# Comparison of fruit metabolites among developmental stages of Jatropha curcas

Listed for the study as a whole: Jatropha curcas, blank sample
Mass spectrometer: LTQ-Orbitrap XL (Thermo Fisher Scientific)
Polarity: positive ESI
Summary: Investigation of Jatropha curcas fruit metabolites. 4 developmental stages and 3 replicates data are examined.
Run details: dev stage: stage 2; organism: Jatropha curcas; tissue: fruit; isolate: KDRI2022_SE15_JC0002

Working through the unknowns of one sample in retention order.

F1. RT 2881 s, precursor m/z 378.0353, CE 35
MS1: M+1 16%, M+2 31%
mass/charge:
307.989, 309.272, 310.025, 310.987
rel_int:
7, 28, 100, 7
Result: Likely inorganic or metal-containing ion. A better scan would help confirm this.

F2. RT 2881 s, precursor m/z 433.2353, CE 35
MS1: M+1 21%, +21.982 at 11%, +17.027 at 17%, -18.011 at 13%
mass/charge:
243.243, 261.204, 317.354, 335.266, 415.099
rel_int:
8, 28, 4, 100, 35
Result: Best ion formula, uncertain: C21H38O7P+. A better scan would help confirm this. Much of the strong signal is not assigned to this ion.

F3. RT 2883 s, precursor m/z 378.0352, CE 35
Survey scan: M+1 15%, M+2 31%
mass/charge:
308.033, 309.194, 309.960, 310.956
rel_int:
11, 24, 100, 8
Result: Likely inorganic or metal-containing ion. A better scan would help confirm this.
